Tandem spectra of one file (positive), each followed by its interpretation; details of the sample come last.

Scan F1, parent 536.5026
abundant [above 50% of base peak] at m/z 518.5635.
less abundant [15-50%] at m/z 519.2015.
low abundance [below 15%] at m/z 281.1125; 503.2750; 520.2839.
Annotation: Likely siloxane background ion. This scan alone may not settle the call. (p = 0.92). Observed at 52.6 min.

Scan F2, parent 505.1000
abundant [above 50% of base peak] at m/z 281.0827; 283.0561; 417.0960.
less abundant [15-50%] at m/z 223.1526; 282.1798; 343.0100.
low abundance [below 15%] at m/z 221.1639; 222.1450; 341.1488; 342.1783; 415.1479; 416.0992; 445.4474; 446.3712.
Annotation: Likely siloxane background ion. This scan alone may not settle the call. (p = 0.76). Observed at 54.9 min.

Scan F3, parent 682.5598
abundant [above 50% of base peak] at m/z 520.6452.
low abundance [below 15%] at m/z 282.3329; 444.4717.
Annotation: Composition C40H76NO7+; not identified further. This scan alone may not settle the call. Some main peaks are unassigned, so the spectrum may be mixed. Observed at 51.9 min.

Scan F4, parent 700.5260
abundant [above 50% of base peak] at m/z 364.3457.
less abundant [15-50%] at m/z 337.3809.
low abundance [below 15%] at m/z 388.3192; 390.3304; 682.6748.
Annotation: Composition C39H75NO7P+; not identified further. This scan alone may not settle the call. Some main peaks are unassigned, so the spectrum may be mixed. Observed at 55.3 min.

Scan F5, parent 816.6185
abundant [above 50% of base peak] at m/z 184.0732 [C5H15NO4P+].
less abundant [15-50%] at m/z 119.0857 [C9H11+]; 389.3051 [C25H41O3+]; 675.5342 [C38H76O7P+ (loss of C6H11N3O)].
low abundance [below 15%] at m/z 91.0543 [C7H7+]; 93.0699 [C7H9+]; 95.0857 [C7H11+]; 105.0699 [C8H9+]; 107.0856 [C8H11+]; 121.1015 [C9H13+]; 131.0856 [C10H11+]; 133.1012 [C10H13+]; 203.1792 [C15H23+]; 631.5638.
Annotation: A weak lead: SM 39:4;O4, C44H83N2O8P, [M+NH4]+. This scan alone may not settle the call. (p = 0.59). Observed at 53.4 min.

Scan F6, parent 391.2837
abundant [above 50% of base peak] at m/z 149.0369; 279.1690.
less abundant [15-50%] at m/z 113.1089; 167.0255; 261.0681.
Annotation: Best ion formula, uncertain: C24H39O4+. This scan alone may not settle the call. Some main peaks are unassigned, so the spectrum may be mixed. Observed at 52.7 min.

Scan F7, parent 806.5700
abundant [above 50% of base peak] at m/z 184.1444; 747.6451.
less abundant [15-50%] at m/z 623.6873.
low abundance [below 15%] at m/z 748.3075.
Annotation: Best ion formula, uncertain: C46H81NO8P+. This scan alone may not settle the call. Some main peaks are unassigned, so the spectrum may be mixed. Observed at 53.5 min.

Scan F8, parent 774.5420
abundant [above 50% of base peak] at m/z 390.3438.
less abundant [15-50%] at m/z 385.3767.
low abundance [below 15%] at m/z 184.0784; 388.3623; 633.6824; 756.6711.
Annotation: Composition C45H77NO7P+; not identified further. Class: Glycerophospholipids. This scan alone may not settle the call. (p = 0.97). Observed at 54.6 min.

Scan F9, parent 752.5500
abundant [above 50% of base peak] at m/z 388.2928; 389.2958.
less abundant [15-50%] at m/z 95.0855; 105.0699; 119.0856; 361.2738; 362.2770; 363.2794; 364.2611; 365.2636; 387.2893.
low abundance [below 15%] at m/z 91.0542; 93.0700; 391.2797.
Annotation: Best ion formula, uncertain: C43H77NO7P+. The selected precursor is its M+2 isotope peak. (p = 0.77). Observed at 55.3 min.

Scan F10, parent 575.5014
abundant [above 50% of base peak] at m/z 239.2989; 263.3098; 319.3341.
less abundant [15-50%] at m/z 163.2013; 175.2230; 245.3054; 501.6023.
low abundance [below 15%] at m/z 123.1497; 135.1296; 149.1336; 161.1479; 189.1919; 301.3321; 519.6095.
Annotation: Composition C37H67O4+; not identified further. This scan alone may not settle the call. Observed at 53.4 min.

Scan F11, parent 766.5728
abundant [above 50% of base peak] at m/z 184.1097 [C6H19NO3P+].
less abundant [15-50%] at m/z 625.6505.
low abundance [below 15%] at m/z 480.5155; 526.4366 [C31H61NO3P+].
Annotation: Best ion formula, uncertain: C44H81NO7P+. (p = 0.72). Observed at 54.3 min.

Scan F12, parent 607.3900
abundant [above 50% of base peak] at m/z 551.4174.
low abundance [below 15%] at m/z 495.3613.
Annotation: Best ion formula, uncertain: C38H56O4P+. This scan alone may not settle the call. Some main peaks are unassigned, so the spectrum may be mixed. Observed at 53.6 min.

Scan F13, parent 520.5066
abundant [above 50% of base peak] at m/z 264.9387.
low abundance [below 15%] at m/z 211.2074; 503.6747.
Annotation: Composition C34H66NO2+; not identified further. This scan alone may not settle the call. Some main peaks are unassigned, so the spectrum may be mixed. Observed at 55.4 min.

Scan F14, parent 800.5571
abundant [above 50% of base peak] at m/z 416.3421.
less abundant [15-50%] at m/z 385.3090 [C26H41O2+].
low abundance [below 15%] at m/z 782.6409.
Annotation: Best ion formula, uncertain: C47H79NO7P+. Observed at 55.4 min.

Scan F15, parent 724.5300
abundant [above 50% of base peak] at m/z 364.3324.
less abundant [15-50%] at m/z 361.3309 [C21H45O4+].
low abundance [below 15%] at m/z 706.6422.
Annotation: Composition C41H75NO7P+; not identified further. Class: Glycerophospholipids. This scan alone may not settle the call. (p = 0.98). Observed at 55.9 min.

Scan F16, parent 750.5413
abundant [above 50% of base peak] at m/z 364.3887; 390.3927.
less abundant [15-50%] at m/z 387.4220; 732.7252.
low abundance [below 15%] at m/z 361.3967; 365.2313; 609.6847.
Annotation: Composition C43H77NO7P+; not identified further. This scan alone may not settle the call. Some main peaks are unassigned, so the spectrum may be mixed. Observed at 55.2 min.

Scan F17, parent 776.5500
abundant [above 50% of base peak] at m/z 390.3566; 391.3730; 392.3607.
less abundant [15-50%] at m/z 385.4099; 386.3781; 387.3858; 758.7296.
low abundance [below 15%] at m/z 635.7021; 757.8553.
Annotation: Best ion formula, uncertain: C45H77NO7P+. The selected precursor is its M+2 isotope peak. (p = 0.63). Observed at 54.7 min.

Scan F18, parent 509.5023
abundant [above 50% of base peak] at m/z 254.2480 [C16H32NO+]; 271.2746 [C16H35N2O+]; 282.2794 [C18H36NO+]; 299.3060 [C18H39N2O+].
less abundant [15-50%] at m/z 253.2641 [C16H33N2+]; 281.2954 [C18H37N2+].
low abundance [below 15%] at m/z 509.5043 [C32H65N2O2+ (precursor)].
Annotation: Likely N-[2-(tetradecanoylamino)ethyl]hexadecanamide, CCCCCCCCCCCCCCCC(=O)NCCNC(=O)CCCCCCCCCCCCC or a close isomer (C32H64N2O2, [M+H]+). Class: Fatty Acyls. (p = 0.79). Observed at 53.6 min.
Chance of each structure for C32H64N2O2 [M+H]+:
N-[2-(tetradecanoylamino)ethyl]hexadecanamide, CCCCCCCCCCCCCCCC(=O)NCCNC(=O)CCCCCCCCCCCCC: 79%
other: 21%

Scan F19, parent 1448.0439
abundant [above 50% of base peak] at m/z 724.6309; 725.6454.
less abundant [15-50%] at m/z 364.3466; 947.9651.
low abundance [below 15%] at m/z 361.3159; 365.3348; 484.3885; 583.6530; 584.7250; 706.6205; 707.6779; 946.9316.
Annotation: Best ion formula, uncertain: C82H149N2O14P2+. This ion alone may not settle the call. Some main peaks are unassigned, so the spectrum may be mixed. Observed at 55.0 min.

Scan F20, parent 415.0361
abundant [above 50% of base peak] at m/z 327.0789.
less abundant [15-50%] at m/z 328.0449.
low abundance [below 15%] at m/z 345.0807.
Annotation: Likely inorganic or metal-containing ion. This scan alone may not settle the call. (p = 0.78). Observed at 54.9 min.

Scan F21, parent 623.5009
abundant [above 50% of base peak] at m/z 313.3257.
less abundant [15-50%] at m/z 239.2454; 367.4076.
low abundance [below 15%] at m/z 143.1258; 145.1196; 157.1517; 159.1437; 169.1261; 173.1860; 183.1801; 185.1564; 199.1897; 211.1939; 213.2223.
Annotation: Composition C41H67O4+; not identified further. This scan alone may not settle the call. Some main peaks are unassigned, so the spectrum may be mixed. Observed at 52.4 min.

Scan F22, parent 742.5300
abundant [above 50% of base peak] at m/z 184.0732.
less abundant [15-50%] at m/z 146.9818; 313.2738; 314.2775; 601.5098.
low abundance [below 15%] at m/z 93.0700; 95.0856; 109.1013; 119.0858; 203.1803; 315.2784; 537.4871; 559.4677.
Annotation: Best ion formula, uncertain: C41H75NO8P+. The selected precursor is its M+2 isotope peak. (p = 0.56). Observed at 53.0 min.

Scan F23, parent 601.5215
abundant [above 50% of base peak] at m/z 95.0858 [C7H11+]; 601.5198 [C39H69O4+ (precursor)].
less abundant [15-50%] at m/z 93.0703 [C7H9+]; 97.1015 [C7H13+]; 107.0859 [C8H11+]; 109.1015 [C8H13+]; 121.1015 [C9H13+]; 123.1171 [C9H15+]; 135.1171 [C10H15+]; 137.1327 [C10H17+]; 149.1328 [C11H17+]; 263.2373 [C18H31O+]; 265.2531 [C18H33O+].
low abundance [below 15%] at m/z 163.1484 [C12H19+].
Annotation: C39H69O4+; most likely C39H70O5 as [M+H-H2O]+. No structure assigned. (p = 0.83). Observed at 53.9 min.

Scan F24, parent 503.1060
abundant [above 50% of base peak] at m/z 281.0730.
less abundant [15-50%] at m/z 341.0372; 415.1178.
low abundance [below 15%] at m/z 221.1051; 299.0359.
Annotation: Likely siloxane background ion. This scan alone may not settle the call. (p = 0.93). Observed at 54.9 min.

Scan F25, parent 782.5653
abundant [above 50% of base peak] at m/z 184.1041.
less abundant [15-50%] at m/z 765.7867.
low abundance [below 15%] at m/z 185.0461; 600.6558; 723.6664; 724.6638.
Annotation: Best ion formula, uncertain: C44H81NO8P+. This scan alone may not settle the call. Some main peaks are unassigned, so the spectrum may be mixed. Observed at 55.9 min.

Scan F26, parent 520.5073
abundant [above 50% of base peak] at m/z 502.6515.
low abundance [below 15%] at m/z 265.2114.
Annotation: Best ion formula, uncertain: C34H66NO2+. Some main peaks are unassigned, so the spectrum may be mixed. Observed at 52.0 min.

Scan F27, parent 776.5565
abundant [above 50% of base peak] at m/z 388.3409 [C22H46NO4+]; 390.3325.
less abundant [15-50%] at m/z 387.3877 [C27H49N+•]; 389.3621 [C23H49O4+]; 758.6638.
low abundance [below 15%] at m/z 391.3434; 635.6542.
Annotation: Best ion formula, uncertain: C45H79NO7P+. This scan alone may not settle the call. (p = 0.74). Observed at 55.6 min.

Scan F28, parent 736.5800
abundant [above 50% of base peak] at m/z 184.0733 [C5H15NO4P+].
less abundant [15-50%] at m/z 185.0770.
low abundance [below 15%] at m/z 186.0776.
Annotation: A weak lead: PC O-32:0;O, C40H82NO8P, [M+H]+. (p = 0.83). Observed at 56.0 min.

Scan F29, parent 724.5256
abundant [above 50% of base peak] at m/z 337.2738 [C21H37O3+].
less abundant [15-50%] at m/z 388.2612.
low abundance [below 15%] at m/z 95.0857 [C7H11+]; 109.1013 [C8H13+]; 184.0733 [C5H15NO4P+]; 185.0771; 186.0777; 290.2843 [C20H36N+].
Annotation: A weak lead: PE O-36:5, C41H74NO7P, [M+H]+. (p = 0.54). Observed at 53.3 min.

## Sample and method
Source: Mus musculus; MERS coronavirus
Instrument: LTQ Orbitrap Velos
Treatment: icMERS-CoV MA1 infection, 5x10^6 pfu
Method: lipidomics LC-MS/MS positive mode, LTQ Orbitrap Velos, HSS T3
Material: lung
Dose: 5x10^6 pfu
Time: day 7
Strain: C57BL/6J-hDPP4
Dataset: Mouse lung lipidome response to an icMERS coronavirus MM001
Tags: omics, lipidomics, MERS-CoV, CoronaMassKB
